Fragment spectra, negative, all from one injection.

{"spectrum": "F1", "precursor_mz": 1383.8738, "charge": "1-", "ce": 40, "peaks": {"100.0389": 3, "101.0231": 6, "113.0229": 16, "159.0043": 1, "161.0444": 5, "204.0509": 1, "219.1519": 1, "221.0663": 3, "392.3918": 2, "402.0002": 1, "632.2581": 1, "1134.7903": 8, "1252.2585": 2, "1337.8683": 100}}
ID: Tentative composition C69H127N2O25-. This spectrum alone may not be enough to confirm it. Confidence 0.60. Retention time: 13.8 min.
Peak assignments: 161.0444: C6H9O5-; 1337.8683: C68H125N2O23- loss of CH2O2

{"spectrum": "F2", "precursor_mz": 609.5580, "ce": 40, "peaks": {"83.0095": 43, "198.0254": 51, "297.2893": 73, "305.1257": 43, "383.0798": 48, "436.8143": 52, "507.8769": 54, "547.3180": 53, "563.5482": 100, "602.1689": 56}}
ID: Tentative composition C37H73N2O4-. Some main peaks are unassigned, so the spectrum may be mixed. Retention time: 14.1 min.

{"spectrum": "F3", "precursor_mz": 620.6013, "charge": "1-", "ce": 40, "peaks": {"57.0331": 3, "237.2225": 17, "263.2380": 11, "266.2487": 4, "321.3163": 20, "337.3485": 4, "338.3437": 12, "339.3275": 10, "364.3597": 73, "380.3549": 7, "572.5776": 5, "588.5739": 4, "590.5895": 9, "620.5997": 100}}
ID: Tentatively the lipid Cer 40:1;O2 (C40H79NO3, [M-H]-). Retention time: 14.3 min.

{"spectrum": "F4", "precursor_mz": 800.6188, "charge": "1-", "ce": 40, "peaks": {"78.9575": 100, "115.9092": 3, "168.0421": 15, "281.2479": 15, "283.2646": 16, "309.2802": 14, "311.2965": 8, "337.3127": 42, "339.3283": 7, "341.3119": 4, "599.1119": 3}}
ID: Composition C45H87NO8P-; not identified further. A better scan would help confirm this. Retention time: 14.3 min.

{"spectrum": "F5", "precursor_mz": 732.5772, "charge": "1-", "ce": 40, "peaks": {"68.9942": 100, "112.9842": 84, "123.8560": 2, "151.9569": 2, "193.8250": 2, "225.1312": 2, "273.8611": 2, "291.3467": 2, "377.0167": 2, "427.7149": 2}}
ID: Tentative composition C42H79NNaO7-. Another ion of the same compound would help confirm this. Some main peaks are unassigned, so the spectrum may be mixed. Retention time: 13.8 min.

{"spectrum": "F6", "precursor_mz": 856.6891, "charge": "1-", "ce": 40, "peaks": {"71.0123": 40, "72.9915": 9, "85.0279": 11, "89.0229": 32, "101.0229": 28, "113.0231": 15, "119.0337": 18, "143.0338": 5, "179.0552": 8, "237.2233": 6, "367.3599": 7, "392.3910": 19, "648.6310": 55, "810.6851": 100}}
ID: Composition C49H94NO10-; not identified further. Retention time: 14.3 min.

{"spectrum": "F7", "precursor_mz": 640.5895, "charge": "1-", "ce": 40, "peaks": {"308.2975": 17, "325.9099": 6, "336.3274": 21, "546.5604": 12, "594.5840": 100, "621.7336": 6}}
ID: Composition C39H78NO5-; not identified further. Retention time: 13.9 min.

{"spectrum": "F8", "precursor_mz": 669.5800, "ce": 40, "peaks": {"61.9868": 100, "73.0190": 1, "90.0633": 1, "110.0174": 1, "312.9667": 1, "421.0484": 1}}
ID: Reads as inorganic or metal-containing ion. Confidence 0.65. Retention time: 14.0 min.

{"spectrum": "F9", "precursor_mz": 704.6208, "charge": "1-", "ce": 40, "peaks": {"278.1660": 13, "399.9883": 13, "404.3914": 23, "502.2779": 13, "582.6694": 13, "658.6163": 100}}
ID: Tentative composition C44H82NO5-. Retention time: 14.0 min.

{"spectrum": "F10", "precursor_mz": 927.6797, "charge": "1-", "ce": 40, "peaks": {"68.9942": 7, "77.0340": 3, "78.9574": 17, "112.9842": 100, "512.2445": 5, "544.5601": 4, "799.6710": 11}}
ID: Composition C49H97N2NaO10P-; not identified further. Another ion of the same compound would help confirm this. Retention time: 14.1 min.

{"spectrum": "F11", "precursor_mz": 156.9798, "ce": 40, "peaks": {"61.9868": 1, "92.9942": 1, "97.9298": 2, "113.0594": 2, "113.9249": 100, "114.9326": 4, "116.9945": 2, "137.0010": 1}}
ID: Reads as inorganic or metal-containing ion. Confidence 0.80. Retention time: 13.8 min.

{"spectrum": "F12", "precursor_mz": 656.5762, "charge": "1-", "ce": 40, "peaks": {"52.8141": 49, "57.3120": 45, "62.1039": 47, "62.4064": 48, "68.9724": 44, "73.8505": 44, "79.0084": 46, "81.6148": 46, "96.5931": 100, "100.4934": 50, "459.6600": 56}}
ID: Tentative composition C40H79ClNO3-. Another ion of the same compound would help confirm this. Some main peaks are unassigned, so the spectrum may be mixed. Retention time: 14.3 min.

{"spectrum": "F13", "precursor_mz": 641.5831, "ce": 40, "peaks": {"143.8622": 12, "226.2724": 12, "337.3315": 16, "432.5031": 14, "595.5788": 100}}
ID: Reads as inorganic or metal-containing ion. Confidence 0.65. Retention time: 13.7 min.

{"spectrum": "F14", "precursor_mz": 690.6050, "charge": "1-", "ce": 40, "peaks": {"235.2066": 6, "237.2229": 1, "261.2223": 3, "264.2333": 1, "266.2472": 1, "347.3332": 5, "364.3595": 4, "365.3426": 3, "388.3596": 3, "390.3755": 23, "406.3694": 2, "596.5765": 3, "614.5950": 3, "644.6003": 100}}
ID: Composition C43H80NO5-; not identified further. Retention time: 13.7 min.

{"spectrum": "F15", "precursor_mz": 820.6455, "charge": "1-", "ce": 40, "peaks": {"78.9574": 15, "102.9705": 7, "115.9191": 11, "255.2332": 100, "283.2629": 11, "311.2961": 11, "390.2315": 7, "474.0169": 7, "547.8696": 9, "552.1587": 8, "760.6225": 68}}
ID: Tentatively the lipid PC O-36:0 (C44H90NO7P, [M+HCOO]-). Confidence 0.61. Retention time: 14.0 min.
Peak assignments: 255.2332: C16H31O2-; 283.2629: C18H35O2-; 760.6225: C43H87NO7P- loss of C2H4O2

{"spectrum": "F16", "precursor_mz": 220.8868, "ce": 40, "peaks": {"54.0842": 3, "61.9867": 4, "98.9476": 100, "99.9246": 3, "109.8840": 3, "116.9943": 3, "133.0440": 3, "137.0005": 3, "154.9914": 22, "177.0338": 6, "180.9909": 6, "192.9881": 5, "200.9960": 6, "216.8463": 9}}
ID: Reads as inorganic or metal-containing ion. Confidence 0.80. Retention time: 14.0 min.

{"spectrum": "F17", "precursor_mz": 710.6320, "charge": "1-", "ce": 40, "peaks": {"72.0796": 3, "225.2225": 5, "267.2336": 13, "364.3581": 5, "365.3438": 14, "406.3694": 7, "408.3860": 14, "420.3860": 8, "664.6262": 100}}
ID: Composition C43H84NO6-; not identified further. Retention time: 13.9 min.

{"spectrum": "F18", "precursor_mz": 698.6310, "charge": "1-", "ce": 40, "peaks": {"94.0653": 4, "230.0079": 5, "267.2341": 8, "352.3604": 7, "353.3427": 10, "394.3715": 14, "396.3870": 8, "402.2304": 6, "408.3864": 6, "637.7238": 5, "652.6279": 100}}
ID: Tentative composition C42H84NO6-. Another ion of the same compound would help confirm this. Retention time: 14.3 min.

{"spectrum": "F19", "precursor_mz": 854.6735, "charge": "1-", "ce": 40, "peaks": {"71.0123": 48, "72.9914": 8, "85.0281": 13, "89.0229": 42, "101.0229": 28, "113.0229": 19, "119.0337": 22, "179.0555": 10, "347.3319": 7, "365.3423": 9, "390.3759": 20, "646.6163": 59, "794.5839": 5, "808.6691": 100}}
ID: Composition C49H92NO10-; not identified further. Retention time: 13.7 min.

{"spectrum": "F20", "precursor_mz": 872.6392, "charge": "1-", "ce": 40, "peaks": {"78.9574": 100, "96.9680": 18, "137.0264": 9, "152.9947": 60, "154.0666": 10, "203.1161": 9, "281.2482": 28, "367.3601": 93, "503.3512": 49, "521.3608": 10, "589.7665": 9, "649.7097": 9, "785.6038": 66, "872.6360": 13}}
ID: Composition C48H91NO10P-; not identified further. Likely class: Glycerophospholipids. Confidence 0.99. Retention time: 14.3 min.
Peak assignments: 152.9947: C3H6O5P-; 154.0666: C11H8N-; 281.2482: C18H33O2-; 503.3512: C27H52O6P-; 521.3608: C27H54O7P-; 785.6038: C45H86O8P- loss of C3H5NO2; 872.6360: C48H91NO10P- (precursor)

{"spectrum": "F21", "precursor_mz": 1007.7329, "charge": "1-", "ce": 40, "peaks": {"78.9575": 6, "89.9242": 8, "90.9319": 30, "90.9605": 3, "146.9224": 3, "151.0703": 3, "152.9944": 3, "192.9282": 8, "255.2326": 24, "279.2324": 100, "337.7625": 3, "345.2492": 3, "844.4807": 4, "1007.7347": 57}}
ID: Likely formula C58H105O11P ([M-H]-, ion C58H104O11P-). Confidence 0.84. Retention time: 14.3 min.
Chance of each structure for C58H105O11P [M-H]-: CCCCCC=CCC=CCCCCCCCC(=O)OC(CO)COP(=O)(O)OCC(COC(=O)CCCCCCCCCCCCCCC)OC(=O)CCCCCCCC=CCC=CCCCCC 21%; CCCCCC=CCC=CCCCCCCCC(=O)OCC(COP(=O)(O)OCC(CO)OC(=O)CCCCCCCCCCCCCCC)OC(=O)CCCCCCCC=CCC=CCCCCC 21%; CCCCCC=CCC=CCCCCCCCCCC(=O)OC(COC(=O)CCCCCCCCCCCCC)COP(=O)(O)OCC(CO)OC(=O)CCCCCCCC=CCC=CCCCCC 4%; CCCCCC=CCC=CCCCCCCCC(=O)OCC(COP(=O)(O)OCC(O)COC(=O)CCCCCCCCCCCCCCC)OC(=O)CCCCCCCC=CCC=CCCCCC (in silico) 3%; none of these 51%
Peak assignments: 255.2326: C16H31O2-; 279.2324: C18H31O2-; 1007.7347: C58H104O11P- (precursor)

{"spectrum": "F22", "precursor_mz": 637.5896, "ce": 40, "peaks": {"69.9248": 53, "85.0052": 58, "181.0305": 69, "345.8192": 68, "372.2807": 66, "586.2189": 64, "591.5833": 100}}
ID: Composition C39H77N2O4-; not identified further. Some main peaks are unassigned, so the spectrum may be mixed. Retention time: 13.9 min.

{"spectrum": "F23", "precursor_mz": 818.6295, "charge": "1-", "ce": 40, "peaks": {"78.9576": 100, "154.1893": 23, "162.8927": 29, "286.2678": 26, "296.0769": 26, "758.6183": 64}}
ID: Tentative composition C45H89NO9P-. Retention time: 13.7 min.

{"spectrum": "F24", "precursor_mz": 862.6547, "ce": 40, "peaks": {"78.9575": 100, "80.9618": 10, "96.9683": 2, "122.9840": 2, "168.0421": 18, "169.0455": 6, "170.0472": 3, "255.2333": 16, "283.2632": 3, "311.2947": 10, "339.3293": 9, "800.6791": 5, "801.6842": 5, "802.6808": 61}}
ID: Tentative composition C48H93ClNO9-. Another ion of the same compound would help confirm this. The spectrum may be mixed. Retention time: 14.2 min.

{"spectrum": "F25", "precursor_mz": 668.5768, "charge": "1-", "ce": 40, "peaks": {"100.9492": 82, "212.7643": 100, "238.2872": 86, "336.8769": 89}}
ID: Reads as inorganic or metal-containing ion. Confidence 0.65. Retention time: 14.1 min.

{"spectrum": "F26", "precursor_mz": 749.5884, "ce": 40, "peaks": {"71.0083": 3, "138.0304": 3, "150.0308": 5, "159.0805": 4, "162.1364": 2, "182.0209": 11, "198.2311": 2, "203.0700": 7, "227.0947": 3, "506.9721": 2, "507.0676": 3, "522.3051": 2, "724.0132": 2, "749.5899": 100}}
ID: Tentative composition C52H77O3-. Retention time: 14.2 min.

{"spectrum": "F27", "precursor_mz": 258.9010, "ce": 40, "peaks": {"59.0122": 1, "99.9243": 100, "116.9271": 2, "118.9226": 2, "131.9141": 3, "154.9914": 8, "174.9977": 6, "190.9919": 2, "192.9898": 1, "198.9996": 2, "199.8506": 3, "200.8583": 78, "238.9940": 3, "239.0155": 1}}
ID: Reads as inorganic or metal-containing ion. Confidence 0.80. Retention time: 13.9 min.

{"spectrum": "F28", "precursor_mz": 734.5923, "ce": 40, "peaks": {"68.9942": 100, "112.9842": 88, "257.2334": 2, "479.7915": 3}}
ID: Composition C42H81NNaO7-; not identified further. Another ion of the same compound would help confirm this. Some main peaks are unassigned, so the spectrum may be mixed. Retention time: 14.3 min.

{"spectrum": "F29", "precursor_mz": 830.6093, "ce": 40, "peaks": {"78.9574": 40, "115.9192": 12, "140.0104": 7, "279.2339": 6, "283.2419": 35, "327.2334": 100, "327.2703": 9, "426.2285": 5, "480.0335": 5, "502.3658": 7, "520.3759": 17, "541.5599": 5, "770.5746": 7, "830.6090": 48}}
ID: Tentatively the lipid PE O-44:7 (C49H86NO7P, [M-H]-). Confidence 0.50. Retention time: 13.9 min.
Peak assignments: 283.2419: C21H31-; 502.3658: C27H53NO5P-; 520.3759: C27H55NO6P-; 830.6090: C49H85NO7P- (precursor)

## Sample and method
Organism or sample type: Mus musculus
Mass spectrometer: Thermo Q Exactive Plus Orbitrap
Material: heart
Method: negative ion mode, reversed phase C18
Treatment: transverse aortic constriction
Time: 2 weeks post-surgery
Genotype: Fgf21 floxed control (wild type)
This injection: surgery: TAC
Dataset: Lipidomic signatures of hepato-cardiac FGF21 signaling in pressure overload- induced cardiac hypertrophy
